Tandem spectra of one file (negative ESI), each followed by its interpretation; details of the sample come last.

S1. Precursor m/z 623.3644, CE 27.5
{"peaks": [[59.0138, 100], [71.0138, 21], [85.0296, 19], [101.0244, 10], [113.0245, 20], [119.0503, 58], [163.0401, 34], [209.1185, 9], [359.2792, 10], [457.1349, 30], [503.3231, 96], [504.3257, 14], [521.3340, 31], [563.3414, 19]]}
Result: Ion formula probably C30H55O13-.
Assigned peaks: 521.3340 = C26H49O10-; 503.3231 = C26H47O9-; 209.1185 = C12H17O3-; 163.0401 = C9H7O3-; 119.0503 = C8H7O-; 113.0245 = C5H5O3-; 101.0244 = C4H5O3-; 85.0296 = C4H5O2-; 71.0138 = C3H3O2-; 59.0138 = C2H3O2-

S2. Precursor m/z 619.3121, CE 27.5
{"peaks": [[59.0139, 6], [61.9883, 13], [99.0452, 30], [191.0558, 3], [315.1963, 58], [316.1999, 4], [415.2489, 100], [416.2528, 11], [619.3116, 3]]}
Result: Ion formula probably C33H47O11-.
Assigned peaks: 619.3116 = precursor; 415.2489 = C25H35O5-; 99.0452 = C5H7O2-; 59.0139 = C2H3O2-

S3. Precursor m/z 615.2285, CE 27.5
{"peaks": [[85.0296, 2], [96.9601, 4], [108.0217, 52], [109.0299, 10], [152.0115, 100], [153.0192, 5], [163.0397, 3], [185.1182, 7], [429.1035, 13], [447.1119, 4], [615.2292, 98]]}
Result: Ion formula probably C28H39O15-.
Assigned peaks: 615.2292 = precursor; 185.1182 = C10H17O3-; 153.0192 = C7H5O4-; 152.0115 = C7H4O4-•; 109.0299 = C6H5O2-; 108.0217 = C6H4O2-•

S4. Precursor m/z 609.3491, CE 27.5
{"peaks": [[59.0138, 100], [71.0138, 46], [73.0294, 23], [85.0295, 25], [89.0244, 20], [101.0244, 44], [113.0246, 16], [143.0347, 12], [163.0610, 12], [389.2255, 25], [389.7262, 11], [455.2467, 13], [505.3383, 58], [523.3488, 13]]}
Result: C29H53O13-; most likely C29H54O13 as [M-H]-. No structure assigned.
Assigned peaks: 523.3488 = C26H51O10-; 505.3383 = C26H49O9-; 163.0610 = C6H11O5-; 143.0347 = C6H7O4-; 113.0246 = C5H5O3-; 101.0244 = C4H5O3-; 89.0244 = C3H5O3-; 85.0295 = C4H5O2-; 73.0294 = C3H5O2-; 71.0138 = C3H3O2-; 59.0138 = C2H3O2-

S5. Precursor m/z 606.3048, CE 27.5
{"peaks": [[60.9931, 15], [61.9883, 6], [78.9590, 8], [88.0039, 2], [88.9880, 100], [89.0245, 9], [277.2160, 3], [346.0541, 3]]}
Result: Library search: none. Candidate ion formulas, none certain: C28H49NO11P- 0.89. Top candidate: [M-H]- of C28H50NO11P. Assuming C28H49NO11P-: assigned ions: 89.0245 C3H5O3-, 88.9880 C2HO4-, 78.9590 O3P-, 60.9931 CHO3-.

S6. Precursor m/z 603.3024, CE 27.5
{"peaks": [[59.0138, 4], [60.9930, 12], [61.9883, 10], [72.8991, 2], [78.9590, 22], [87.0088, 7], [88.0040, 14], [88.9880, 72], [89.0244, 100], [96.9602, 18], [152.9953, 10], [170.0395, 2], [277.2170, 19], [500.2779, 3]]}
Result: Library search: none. No confident formula. By mass alone: 89.0244 C3H5O3-, 87.0088 C3H3O3-. Possible markers: 89.0244 (lactate).

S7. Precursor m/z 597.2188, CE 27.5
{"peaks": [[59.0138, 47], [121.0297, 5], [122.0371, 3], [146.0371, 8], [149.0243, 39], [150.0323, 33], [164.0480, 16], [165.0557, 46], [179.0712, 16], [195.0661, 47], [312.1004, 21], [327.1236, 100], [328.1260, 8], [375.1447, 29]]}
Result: Composition C28H37O14-; not identified further. Class: Lignan glycosides.
Assigned peaks: 312.1004 = C18H16O5-•; 195.0661 = C10H11O4-; 179.0712 = C10H11O3-; 165.0557 = C9H9O3-; 164.0480 = C9H8O3-•; 150.0323 = C8H6O3-•; 149.0243 = C8H5O3-; 121.0297 = C7H5O2-; 59.0138 = C2H3O2-

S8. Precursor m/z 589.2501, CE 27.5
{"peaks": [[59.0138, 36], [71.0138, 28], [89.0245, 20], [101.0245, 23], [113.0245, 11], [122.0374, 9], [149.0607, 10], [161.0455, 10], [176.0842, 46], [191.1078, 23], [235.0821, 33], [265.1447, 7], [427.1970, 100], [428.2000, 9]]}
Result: C27H41O14-; most likely C27H42O14 as [M-H]-. No structure assigned.
Assigned peaks: 265.1447 = C15H21O4-; 235.0821 = C9H15O7-; 191.1078 = C12H15O2-; 176.0842 = C11H12O2-•; 161.0455 = C6H9O5-; 149.0607 = C9H9O2-; 113.0245 = C5H5O3-; 101.0245 = C4H5O3-; 89.0245 = C3H5O3-; 71.0138 = C3H3O2-; 59.0138 = C2H3O2-

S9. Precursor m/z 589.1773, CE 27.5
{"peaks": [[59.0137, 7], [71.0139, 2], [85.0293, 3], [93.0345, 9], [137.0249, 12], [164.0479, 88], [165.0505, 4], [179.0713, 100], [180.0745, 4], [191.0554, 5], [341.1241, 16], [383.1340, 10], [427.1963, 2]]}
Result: C25H33O16-; most likely C25H34O16 as [M-H]-. No structure assigned. Class: Organooxygen compounds.
Assigned peaks: 179.0713 = C10H11O3-; 164.0479 = C9H8O3-•; 137.0249 = C7H5O3-; 93.0345 = C6H5O-; 59.0137 = C2H3O2-

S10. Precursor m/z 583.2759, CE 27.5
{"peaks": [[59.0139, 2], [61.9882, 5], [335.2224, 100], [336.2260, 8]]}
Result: C29H43O12-; most likely C29H44O12 as [M-H]-. No structure assigned.

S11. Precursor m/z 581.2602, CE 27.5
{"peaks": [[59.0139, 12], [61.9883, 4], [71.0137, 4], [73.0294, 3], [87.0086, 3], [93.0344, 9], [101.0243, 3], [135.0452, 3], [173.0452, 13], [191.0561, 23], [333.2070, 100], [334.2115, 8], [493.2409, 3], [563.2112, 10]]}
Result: Ion formula probably C29H41O12-.

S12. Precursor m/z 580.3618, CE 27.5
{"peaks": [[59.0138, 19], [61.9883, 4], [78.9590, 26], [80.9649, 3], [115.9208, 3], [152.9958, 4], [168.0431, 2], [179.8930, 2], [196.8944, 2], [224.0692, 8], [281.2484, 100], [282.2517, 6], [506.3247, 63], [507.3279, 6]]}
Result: Composition C28H55NO9P-; not identified further.

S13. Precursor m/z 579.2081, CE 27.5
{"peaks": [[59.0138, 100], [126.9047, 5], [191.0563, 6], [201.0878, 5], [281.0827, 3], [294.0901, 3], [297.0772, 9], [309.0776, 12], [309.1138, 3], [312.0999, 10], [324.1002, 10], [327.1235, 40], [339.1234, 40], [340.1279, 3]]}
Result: Likely Dehydrodiconiferyl alcohol 4-O-beta-D-glucopyranoside, COc1cc(C2Oc3c(OC)cc(C=CCO)cc3C2CO)ccc1OC1OC(CO)C(O)C(O)C1O or a close isomer (C26H32O11, [M+CH3COO]-).
Candidates for C26H32O11 [M+CH3COO]-, with the chance of each: Dehydrodiconiferyl alcohol 4-O-beta-D-glucopyranoside, COc1cc(C2Oc3c(OC)cc(C=CCO)cc3C2CO)ccc1OC1OC(CO)C(O)C(O)C1O, p=0.36; COc1cc(C2Oc3c(OC)cc(C=CCO)cc3C2COC2OC(CO)C(O)C(O)C2O)ccc1O, p=0.10; COc1cc(C2Oc3c(OC)cc(C=CCOC4OC(CO)C(O)C(O)C4O)cc3C2CO)ccc1O, p=0.10; COc1cc(C2Oc3c(OC)cc(C4(O)CC4)cc3C2CO)ccc1OC1OC(CO)C(O)C(O)C1O, p=0.04; none of these, p=0.40
Assigned peaks: 309.0776 = C18H13O5-; 297.0772 = C17H13O5-; 191.0563 = C7H11O6-; 59.0138 = C2H3O2-

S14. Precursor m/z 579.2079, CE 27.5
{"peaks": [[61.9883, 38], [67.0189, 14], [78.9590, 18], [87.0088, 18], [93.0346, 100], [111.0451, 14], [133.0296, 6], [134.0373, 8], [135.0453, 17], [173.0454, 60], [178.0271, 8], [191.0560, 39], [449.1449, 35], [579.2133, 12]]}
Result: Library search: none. No confident formula. By mass alone: 111.0451 C6H7O2-, 93.0346 C6H5O-, 87.0088 C3H3O3-, 67.0189 C4H3O-. Possible markers: 93.0346 (phenolate).

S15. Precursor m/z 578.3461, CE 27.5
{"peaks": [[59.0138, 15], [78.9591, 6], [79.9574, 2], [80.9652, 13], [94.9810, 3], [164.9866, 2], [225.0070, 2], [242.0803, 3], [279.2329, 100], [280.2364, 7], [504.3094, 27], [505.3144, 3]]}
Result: Probably LPC 18:2, C26H50NO7P, as [M+CH3COO]-.
Assigned peaks: 279.2329 = C18H31O2-; 78.9591 = O3P-; 59.0138 = C2H3O2-

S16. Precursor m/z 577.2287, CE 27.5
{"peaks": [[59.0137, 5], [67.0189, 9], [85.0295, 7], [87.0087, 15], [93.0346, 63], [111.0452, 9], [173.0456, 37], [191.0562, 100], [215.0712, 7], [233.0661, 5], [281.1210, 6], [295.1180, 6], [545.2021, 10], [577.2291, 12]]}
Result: C29H37O12-; most likely C29H38O12 as [M-H]-. No structure assigned.
Assigned peaks: 577.2291 = precursor; 215.0712 = C13H11O3-; 191.0562 = C7H11O6-; 173.0456 = C7H9O5-; 111.0452 = C6H7O2-; 93.0346 = C6H5O-; 87.0087 = C3H3O3-; 85.0295 = C4H5O2-; 67.0189 = C4H3O-; 59.0137 = C2H3O2-

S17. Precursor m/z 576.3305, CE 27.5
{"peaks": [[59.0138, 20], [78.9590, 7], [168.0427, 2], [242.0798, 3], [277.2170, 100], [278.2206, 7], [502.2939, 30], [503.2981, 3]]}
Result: Ion formula probably C28H51NO9P-.

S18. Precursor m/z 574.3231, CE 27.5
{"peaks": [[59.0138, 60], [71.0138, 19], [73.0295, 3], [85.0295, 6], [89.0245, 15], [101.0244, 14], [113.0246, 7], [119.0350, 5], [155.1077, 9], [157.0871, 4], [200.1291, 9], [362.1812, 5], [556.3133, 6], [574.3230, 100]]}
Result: C28H48NO11-; most likely C28H49NO11 as [M-H]-. No structure assigned.
Assigned peaks: 574.3230 = precursor; 556.3133 = C28H46NO10-; 200.1291 = C10H18NO3-; 157.0871 = C8H13O3-; 155.1077 = C9H15O2-; 119.0350 = C4H7O4-; 113.0246 = C5H5O3-; 101.0244 = C4H5O3-; 89.0245 = C3H5O3-; 85.0295 = C4H5O2-; 73.0295 = C3H5O2-; 71.0138 = C3H3O2-; 59.0138 = C2H3O2-

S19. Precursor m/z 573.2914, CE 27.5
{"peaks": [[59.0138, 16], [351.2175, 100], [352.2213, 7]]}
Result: C28H45O12-; most likely C26H42O10 as [M+CH3COO]-. No structure assigned.

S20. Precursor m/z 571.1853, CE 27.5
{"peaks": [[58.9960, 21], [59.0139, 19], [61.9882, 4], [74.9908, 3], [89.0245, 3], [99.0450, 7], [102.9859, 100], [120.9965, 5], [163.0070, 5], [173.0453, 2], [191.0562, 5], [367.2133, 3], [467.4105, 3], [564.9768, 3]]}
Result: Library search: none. No confident formula. By mass alone: 99.0450 C5H7O2-, 59.0139 C2H3O2-.

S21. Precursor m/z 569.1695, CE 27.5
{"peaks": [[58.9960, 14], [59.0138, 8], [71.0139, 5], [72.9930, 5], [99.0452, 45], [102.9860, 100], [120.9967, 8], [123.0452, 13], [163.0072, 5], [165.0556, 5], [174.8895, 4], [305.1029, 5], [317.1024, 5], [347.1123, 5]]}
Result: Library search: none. No confident formula. By mass alone: 123.0452 C7H7O2-, 99.0452 C5H7O2-, 59.0138 C2H3O2-.

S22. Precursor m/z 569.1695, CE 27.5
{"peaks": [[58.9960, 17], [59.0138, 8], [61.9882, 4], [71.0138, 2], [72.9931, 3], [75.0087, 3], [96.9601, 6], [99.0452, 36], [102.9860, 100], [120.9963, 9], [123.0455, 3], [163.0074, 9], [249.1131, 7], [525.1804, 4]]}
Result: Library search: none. No confident formula. By mass alone: 99.0452 C5H7O2-, 59.0138 C2H3O2-.

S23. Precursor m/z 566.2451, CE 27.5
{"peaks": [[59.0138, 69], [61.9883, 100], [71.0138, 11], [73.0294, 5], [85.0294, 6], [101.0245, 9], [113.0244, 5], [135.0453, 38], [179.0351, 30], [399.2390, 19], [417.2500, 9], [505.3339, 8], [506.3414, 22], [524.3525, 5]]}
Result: Ion formula probably C24H40NO14-.
Assigned peaks: 417.2500 = C21H37O8-; 399.2390 = C21H35O7-; 179.0351 = C9H7O4-; 135.0453 = C8H7O2-; 113.0244 = C5H5O3-; 101.0245 = C4H5O3-; 85.0294 = C4H5O2-; 73.0294 = C3H5O2-; 71.0138 = C3H3O2-; 59.0138 = C2H3O2-

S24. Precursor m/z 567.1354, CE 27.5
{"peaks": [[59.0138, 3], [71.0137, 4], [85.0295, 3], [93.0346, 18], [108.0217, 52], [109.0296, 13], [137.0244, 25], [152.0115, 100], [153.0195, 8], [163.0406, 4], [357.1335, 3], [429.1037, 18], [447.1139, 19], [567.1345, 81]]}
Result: [M-H]- of C25H28O15; a weak lead is O=C(OCC1(O)COC(OC2C(Oc3ccc(O)c(C(=O)O)c3)OC(CO)C(O)C2O)C1O)c1ccc(O)cc1 or something close to it.
Candidates for C25H28O15 [M-H]-, with the chance of each: O=C(OCC1(O)COC(OC2C(Oc3ccc(O)c(C(=O)O)c3)OC(CO)C(O)C2O)C1O)c1ccc(O)cc1, p=0.53; none of these, p=0.47
Assigned peaks: 567.1345 = precursor; 153.0195 = C7H5O4-; 152.0115 = C7H4O4-•; 137.0244 = C7H5O3-; 109.0296 = C6H5O2-; 108.0217 = C6H4O2-•; 93.0346 = C6H5O-; 71.0137 = C3H3O2-

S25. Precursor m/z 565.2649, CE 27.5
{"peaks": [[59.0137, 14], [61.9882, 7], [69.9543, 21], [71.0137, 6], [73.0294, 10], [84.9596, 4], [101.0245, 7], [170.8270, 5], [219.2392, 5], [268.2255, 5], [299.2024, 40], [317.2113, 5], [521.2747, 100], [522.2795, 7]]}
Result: C29H41O11-; most likely C29H42O11 as [M-H]-. No structure assigned.

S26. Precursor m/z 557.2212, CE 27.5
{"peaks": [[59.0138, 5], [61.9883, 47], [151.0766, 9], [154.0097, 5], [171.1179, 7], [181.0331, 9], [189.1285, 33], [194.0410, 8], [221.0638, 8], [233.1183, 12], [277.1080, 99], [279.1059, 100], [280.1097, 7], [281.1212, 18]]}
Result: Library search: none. Candidate ion formulas, none certain: C24H38N4O7PS- 0.09. By mass alone: 171.1179 C13H15-.

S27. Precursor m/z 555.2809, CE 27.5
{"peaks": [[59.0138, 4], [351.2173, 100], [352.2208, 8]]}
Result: Composition C28H43O11-; not identified further.

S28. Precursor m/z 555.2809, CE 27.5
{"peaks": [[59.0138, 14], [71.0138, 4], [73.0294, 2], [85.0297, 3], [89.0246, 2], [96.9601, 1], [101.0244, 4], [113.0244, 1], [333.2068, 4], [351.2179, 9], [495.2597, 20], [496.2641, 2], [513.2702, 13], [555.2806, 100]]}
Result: Composition C28H43O11-; not identified further.

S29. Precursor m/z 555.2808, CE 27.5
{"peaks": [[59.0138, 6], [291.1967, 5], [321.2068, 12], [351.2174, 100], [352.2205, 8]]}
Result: Composition C28H43O11-; not identified further.

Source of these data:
Species named by the depositors: Helianthus annuus
Acquired on: Q Exactive
Study: Reference metabolome of Helianthus annuus, several tissues, redundant spectra removed
